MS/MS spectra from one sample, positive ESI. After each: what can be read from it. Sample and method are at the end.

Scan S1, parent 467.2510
strong (>30%): 191.1048 [C7H15N2O4+]
medium (5-30%): 86.0970 [C5H12N+] 120.0811 [C8H10N+] 123.0550 [C6H7N2O+] 162.0569 [C9H8NO2+] 169.0621 [C7H9N2O3+] 176.1094 187.1441 [C9H19N2O2+] 192.1069 219.1358 [C9H19N2O4+] 221.1300 [C12H17N2O2+] 231.1140 [C13H15N2O2+] 283.1317 [C13H19N2O5+] 301.1420 [C13H21N2O6+] 464.2027 465.2072
weak (<5%): 110.0716 [C5H8N3+] 136.0765 [C8H10NO+] 150.0662 [C7H8N3O+] 165.0561 [C9H9O3+]
Best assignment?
Likely formula C22H34N4O7 ([M+H]+, ion C22H35N4O7+). A better scan would help confirm this. Estimated probability 0.89. Retention 174 s.
Chance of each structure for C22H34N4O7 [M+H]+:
0.13 CC(C)CC(NC(=O)C(NC(=O)C(N)Cc1ccccc1)C(C)O)C(=O)NC(CO)C(=O)O (in silico)
0.05 CCC(C)C(NC(=O)C(NC(=O)C(N)Cc1ccccc1)C(C)O)C(=O)NC(CO)C(=O)O (in silico)
0.82 other

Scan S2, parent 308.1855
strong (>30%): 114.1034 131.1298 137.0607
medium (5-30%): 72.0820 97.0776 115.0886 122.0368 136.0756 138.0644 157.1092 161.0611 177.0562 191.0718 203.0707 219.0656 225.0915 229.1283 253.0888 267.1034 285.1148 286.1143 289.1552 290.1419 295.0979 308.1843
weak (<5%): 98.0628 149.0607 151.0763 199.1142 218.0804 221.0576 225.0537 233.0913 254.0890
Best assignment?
Low-mass fragments fit 131.1298 C5H15N4+, 97.0776 C5H9N2+, 72.0820 C4H10N+. Retention 175 s.

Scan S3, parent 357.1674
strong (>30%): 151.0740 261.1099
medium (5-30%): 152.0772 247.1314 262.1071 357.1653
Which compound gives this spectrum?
Not annotated. Retention 169 s.

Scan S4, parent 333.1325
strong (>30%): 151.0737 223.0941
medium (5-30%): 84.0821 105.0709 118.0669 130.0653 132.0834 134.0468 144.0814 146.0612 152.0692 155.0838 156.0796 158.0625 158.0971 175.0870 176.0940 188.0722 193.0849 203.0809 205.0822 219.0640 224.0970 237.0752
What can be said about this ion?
Low-mass fragments fit 158.0971 C11H12N+, 144.0814 C10H10N+, 130.0653 C9H8N+, 118.0669 C8H8N+, 105.0709 C8H9+, 84.0821 C5H10N+. Retention 55 s.

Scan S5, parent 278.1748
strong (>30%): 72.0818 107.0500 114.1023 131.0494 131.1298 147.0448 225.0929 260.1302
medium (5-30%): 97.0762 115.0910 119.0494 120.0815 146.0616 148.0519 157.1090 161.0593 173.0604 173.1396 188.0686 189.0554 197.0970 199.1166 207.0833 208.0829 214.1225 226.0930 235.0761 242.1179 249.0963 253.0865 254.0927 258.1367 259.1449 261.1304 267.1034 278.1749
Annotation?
Low-mass fragments fit 173.1396 C7H17N4O+, 157.1090 C6H13N4O+, 131.1298 C5H15N4+, 120.0815 C8H10N+, 114.1023 C5H12N3+, 97.0762 C5H9N2+, 72.0818 C4H10N+. Commonly read as 120.0815 (phenylalanine immonium), though other structures fit. Retention 169 s.

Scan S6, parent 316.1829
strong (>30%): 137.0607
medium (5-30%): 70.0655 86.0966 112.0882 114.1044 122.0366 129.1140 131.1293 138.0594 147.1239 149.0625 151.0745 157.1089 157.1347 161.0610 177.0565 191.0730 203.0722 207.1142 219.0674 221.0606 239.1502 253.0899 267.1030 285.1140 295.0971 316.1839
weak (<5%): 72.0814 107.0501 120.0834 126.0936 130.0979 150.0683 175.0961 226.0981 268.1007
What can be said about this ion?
Low-mass fragments fit 147.1239 C5H15N4O+, 86.0966 C5H12N+, 70.0655 C4H8N+. Retention 171 s.

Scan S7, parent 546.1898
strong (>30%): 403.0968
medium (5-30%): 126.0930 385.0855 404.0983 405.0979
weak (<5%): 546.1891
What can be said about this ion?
Formula candidates: C27H33NO9P+ (88% of fragment height). Low-mass fragments fit 126.0930 C7H12NO+. Retention 182 s.

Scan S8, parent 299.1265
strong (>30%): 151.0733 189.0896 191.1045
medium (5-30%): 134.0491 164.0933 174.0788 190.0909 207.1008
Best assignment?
No confident match or formula. Retention 135 s.

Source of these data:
Source: Homo sapiens
Mass spectrometer: maXis
Preparation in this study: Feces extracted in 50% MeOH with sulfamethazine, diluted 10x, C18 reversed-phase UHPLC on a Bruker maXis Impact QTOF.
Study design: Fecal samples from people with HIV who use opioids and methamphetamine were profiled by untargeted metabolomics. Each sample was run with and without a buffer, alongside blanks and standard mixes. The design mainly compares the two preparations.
Clinical group: HIV infection with opioid and methamphetamine addiction
Method: C18 RP-UHPLC, Bruker maXis Impact
Extract: 50% methanol
Material: feces
Treatment: no buffer
Project: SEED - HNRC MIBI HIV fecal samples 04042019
